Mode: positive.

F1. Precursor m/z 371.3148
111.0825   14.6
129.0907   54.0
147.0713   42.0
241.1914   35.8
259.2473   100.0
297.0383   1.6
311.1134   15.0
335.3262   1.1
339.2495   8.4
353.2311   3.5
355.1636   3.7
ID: Ion formula probably C22H43O4+. This scan alone may not settle the call. Much of the strong signal is not assigned to this ion. Elutes at 11.7 min.

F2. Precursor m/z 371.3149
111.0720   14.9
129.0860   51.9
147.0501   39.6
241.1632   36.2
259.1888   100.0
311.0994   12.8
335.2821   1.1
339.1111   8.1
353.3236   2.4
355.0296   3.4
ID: Ion formula probably C22H43O4+. This scan alone may not settle the call. Much of the strong signal is not assigned to this ion. Elutes at 11.7 min.

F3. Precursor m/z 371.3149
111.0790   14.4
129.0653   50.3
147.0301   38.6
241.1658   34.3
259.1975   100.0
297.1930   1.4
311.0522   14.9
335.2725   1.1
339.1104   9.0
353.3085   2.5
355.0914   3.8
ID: Ion formula probably C22H43O4+. This scan alone may not settle the call. Much of the strong signal is not assigned to this ion. Elutes at 11.7 min.

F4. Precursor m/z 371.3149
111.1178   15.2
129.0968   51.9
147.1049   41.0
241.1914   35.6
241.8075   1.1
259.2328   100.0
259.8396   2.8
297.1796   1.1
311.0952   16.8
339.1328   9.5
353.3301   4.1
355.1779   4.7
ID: Ion formula probably C22H43O4+. This scan alone may not settle the call. Much of the strong signal is not assigned to this ion. Elutes at 11.8 min.

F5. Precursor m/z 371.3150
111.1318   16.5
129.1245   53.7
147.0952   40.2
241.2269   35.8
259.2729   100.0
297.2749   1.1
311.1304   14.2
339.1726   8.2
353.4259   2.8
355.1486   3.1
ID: Ion formula probably C22H43O4+. This scan alone may not settle the call. Much of the strong signal is not assigned to this ion. Elutes at 11.7 min.

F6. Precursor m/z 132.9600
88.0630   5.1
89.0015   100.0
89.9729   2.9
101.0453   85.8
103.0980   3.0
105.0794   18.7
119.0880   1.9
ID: Likely inorganic or metal-containing ion. This scan alone may not settle the call. (p = 0.78). Elutes at 11.7 min.

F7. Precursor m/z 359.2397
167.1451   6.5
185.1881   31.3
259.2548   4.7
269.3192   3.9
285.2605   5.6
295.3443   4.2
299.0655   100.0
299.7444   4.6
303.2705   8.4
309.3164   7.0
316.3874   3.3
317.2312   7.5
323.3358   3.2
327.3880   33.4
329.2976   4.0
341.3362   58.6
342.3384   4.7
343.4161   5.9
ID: Likely siloxane background ion. This scan alone may not settle the call. (p = 0.93). Elutes at 11.8 min.

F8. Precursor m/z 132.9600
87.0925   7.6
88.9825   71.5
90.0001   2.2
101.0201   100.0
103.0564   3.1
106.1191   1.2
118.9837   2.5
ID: Likely inorganic or metal-containing ion. This scan alone may not settle the call. (p = 0.78). Elutes at 11.8 min.

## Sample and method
Source: Homo sapiens
Mass spectrometer: LTQ Orbitrap Velos (Thermo Scientific)
Material: maternal plasma
Data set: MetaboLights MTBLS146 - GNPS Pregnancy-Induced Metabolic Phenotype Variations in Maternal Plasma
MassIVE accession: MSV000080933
